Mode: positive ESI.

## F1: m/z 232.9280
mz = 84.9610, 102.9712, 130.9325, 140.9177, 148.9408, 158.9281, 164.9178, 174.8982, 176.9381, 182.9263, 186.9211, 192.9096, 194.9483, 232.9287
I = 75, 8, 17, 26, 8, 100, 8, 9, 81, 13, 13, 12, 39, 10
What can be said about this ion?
Reads as inorganic or metal-containing ion. Estimated probability 0.80. Retention 12.3 min.

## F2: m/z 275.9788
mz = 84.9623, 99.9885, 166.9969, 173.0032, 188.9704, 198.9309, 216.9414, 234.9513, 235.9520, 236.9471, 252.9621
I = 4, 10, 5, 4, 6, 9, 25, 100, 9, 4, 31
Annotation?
Reads as inorganic or metal-containing ion. Estimated probability 0.80. Retention 4.2 min.

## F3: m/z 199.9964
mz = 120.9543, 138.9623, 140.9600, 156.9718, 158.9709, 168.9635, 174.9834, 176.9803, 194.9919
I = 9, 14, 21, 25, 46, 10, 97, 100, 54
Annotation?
Reads as inorganic or metal-containing ion. Estimated probability 0.80. Retention 4.0 min.

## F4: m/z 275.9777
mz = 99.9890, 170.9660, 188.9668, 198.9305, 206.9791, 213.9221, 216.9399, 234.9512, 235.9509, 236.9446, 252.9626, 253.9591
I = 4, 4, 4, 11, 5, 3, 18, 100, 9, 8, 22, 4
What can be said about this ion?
Reads as inorganic or metal-containing ion. Estimated probability 0.80. Retention 3.6 min.

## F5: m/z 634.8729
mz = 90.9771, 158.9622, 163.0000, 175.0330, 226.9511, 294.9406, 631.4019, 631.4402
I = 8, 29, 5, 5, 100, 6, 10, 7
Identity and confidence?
Reads as inorganic or metal-containing ion. Estimated probability 0.80. Retention 11.1 min.

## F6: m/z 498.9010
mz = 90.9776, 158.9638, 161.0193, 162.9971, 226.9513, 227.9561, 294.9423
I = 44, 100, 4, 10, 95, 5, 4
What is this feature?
Likely salt cluster ion: C7H3O10F6Na6+. Estimated probability 0.96. Retention 11.8 min.

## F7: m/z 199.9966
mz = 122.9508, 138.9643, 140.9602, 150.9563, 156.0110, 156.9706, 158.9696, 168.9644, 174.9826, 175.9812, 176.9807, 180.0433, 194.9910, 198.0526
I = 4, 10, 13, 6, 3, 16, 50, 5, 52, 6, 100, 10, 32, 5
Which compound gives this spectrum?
Reads as inorganic or metal-containing ion. Estimated probability 0.80. Retention 3.5 min.

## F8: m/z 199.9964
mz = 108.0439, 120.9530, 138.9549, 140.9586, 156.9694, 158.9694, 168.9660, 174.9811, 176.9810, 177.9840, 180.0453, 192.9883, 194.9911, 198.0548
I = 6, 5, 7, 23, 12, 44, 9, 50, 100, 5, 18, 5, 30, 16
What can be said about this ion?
Reads as inorganic or metal-containing ion. Estimated probability 0.80. Retention 3.5 min.

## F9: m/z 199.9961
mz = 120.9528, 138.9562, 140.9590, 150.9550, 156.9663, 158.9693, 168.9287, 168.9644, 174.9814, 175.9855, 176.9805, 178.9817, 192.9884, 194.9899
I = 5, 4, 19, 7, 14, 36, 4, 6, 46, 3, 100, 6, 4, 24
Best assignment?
Reads as inorganic or metal-containing ion. Estimated probability 0.80. Retention 2.9 min.

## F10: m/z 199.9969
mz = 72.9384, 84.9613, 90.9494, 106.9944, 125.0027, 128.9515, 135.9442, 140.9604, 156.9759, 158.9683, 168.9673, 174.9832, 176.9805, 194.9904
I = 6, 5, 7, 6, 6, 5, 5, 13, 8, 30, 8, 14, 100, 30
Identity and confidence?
Reads as inorganic or metal-containing ion. Estimated probability 0.80. Retention 12.4 min.

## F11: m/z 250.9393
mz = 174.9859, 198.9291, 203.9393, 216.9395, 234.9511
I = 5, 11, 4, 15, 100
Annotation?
Reads as inorganic or metal-containing ion. Estimated probability 0.80. Retention 2.6 min.

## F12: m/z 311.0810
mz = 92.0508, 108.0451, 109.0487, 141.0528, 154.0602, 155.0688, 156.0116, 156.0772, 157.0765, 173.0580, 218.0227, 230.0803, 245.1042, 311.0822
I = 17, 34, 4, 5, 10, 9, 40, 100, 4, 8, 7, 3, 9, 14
label = -, C6H6NO+, -, -, C6H8N3O2+ from *Nc1cc(OC)nc(OC)n1, -, C6H6NO2S+ from *S(=O)(=O)c1ccc(N)cc1, C6H10N3O2+ from *Nc1cc(OC)nc(OC)n1, -, -, C6H8N3O4S+ from *S(=O)(=O)Nc1cc(OC)nc(OC)n1, -, C12H13N4O2+, C12H15N4O4S+ (precursor)
What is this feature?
Likely Sulfadimethoxine, COc1cc(NS(=O)(=O)c2ccc(N)cc2)nc(OC)n1 (C12H14N4O4S, [M+H]+). Likely class: Benzene and substituted derivatives. Estimated probability 0.79. Retention 4.3 min.
Structure candidates for C12H14N4O4S [M+H]+, most likely first: 0.79 Sulfadimethoxine, COc1cc(NS(=O)(=O)c2ccc(N)cc2)nc(OC)n1; 0.09 sulphamoprine, COc1cc(OC)nc(NS(=O)(=O)c2ccc(N)cc2)n1; 0.05 Sulfadoxine, COc1ncnc(NS(=O)(=O)c2ccc(N)cc2)c1OC; 0.07 other

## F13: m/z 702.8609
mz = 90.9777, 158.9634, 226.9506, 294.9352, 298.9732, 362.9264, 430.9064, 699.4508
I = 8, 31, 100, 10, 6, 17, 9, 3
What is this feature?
Likely salt cluster ion: C7H14O21P2Na9+. This scan alone may not settle the call. Estimated probability 0.79. Retention 11.9 min.

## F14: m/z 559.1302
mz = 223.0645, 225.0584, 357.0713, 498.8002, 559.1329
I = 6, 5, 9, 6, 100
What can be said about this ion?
Reads as siloxane background ion. This scan alone may not settle the call. Estimated probability 0.93. Retention 8.7 min.

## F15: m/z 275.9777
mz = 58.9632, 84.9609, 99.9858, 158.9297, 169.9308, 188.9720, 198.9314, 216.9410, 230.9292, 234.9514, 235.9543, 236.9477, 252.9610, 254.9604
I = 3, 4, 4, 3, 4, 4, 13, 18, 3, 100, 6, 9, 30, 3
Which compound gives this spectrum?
Reads as inorganic or metal-containing ion. Estimated probability 0.80. Retention 3.6 min.

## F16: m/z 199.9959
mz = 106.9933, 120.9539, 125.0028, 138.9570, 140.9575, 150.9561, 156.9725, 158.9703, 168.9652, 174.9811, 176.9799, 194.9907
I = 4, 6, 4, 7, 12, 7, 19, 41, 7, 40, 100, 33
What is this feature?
Reads as inorganic or metal-containing ion. Estimated probability 0.80. Retention 4.5 min.

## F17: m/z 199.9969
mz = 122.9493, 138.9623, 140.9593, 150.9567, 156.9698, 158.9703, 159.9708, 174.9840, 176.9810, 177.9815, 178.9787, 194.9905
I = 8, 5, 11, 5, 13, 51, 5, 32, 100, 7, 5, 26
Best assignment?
Reads as inorganic or metal-containing ion. Estimated probability 0.80. Retention 4.6 min.

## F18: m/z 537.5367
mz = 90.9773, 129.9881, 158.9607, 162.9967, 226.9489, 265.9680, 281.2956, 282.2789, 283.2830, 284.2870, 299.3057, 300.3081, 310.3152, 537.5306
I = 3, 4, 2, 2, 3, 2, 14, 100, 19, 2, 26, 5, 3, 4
label = -, -, -, -, -, -, C18H37N2+, C18H36NO+, -, -, C18H39N2O+, -, -, C34H69N2O2+ (precursor)
Annotation?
[M+H]+ of C34H68N2O2; a weak lead is N-[2-(hexadecanoylamino)ethyl]hexadecanamide, CCCCCCCCCCCCCCCC(=O)NCCNC(=O)CCCCCCCCCCCCCCC or something close to it. Likely class: Fatty Acyls. This scan alone may not settle the call. Estimated probability 0.60. Retention 11.7 min.
Structure candidates for C34H68N2O2 [M+H]+, most likely first: 0.60 N-[2-(hexadecanoylamino)ethyl]hexadecanamide, CCCCCCCCCCCCCCCC(=O)NCCNC(=O)CCCCCCCCCCCCCCC; 0.40 other

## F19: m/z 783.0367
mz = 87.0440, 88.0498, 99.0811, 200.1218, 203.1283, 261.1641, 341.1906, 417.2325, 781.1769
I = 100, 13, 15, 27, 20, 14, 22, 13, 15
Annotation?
No formula scored well. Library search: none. Retention 10.2 min.

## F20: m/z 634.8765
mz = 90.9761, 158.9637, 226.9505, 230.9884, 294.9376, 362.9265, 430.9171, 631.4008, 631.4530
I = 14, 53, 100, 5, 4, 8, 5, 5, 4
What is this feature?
Reads as inorganic or metal-containing ion. Estimated probability 0.80. Retention 11.3 min.

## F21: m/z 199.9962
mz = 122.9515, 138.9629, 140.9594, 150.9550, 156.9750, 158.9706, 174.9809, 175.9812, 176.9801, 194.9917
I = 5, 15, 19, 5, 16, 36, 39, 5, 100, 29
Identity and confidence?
Reads as inorganic or metal-containing ion. Estimated probability 0.80. Retention 5.1 min.

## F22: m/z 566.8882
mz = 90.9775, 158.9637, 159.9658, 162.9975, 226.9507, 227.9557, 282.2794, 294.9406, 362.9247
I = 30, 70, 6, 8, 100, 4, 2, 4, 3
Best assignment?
Reads as inorganic or metal-containing ion. Estimated probability 0.80. Retention 11.9 min.

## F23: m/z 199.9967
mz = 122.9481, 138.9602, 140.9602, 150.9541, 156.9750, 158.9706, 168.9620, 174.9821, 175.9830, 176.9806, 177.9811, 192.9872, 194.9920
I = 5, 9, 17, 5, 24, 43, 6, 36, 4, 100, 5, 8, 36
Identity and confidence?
Reads as inorganic or metal-containing ion. Estimated probability 0.80. Retention 4.6 min.

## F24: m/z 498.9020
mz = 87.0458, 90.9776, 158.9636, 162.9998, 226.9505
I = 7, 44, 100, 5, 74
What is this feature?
Likely salt cluster ion: C7H3O10F6Na6+. Estimated probability 0.96. Retention 11.2 min.

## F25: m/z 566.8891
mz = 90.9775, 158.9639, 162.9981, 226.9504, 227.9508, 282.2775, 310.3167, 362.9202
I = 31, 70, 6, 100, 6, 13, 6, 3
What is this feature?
Reads as inorganic or metal-containing ion. Estimated probability 0.80. Retention 11.4 min.

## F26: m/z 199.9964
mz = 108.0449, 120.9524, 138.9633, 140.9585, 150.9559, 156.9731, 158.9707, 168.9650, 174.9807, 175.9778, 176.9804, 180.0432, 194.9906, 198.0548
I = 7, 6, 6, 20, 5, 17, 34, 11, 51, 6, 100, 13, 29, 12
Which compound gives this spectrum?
Reads as inorganic or metal-containing ion. Estimated probability 0.80. Retention 3.5 min.

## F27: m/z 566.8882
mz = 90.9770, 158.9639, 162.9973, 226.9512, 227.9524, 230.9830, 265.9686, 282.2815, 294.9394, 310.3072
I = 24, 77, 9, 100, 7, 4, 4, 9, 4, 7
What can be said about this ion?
Reads as inorganic or metal-containing ion. Estimated probability 0.80. Retention 11.3 min.

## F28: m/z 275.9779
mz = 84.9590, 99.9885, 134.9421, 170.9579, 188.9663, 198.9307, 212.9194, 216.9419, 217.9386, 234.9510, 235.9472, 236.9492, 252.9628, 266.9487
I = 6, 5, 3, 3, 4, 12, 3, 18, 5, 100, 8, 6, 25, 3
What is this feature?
Reads as inorganic or metal-containing ion. Estimated probability 0.80. Retention 3.1 min.

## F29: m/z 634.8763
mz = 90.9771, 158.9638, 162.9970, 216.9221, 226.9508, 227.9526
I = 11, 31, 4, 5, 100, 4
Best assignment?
Reads as inorganic or metal-containing ion. Estimated probability 0.80. Retention 11.3 min.

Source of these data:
Sample origin: Mus musculus
MS platform: maXis
Preparation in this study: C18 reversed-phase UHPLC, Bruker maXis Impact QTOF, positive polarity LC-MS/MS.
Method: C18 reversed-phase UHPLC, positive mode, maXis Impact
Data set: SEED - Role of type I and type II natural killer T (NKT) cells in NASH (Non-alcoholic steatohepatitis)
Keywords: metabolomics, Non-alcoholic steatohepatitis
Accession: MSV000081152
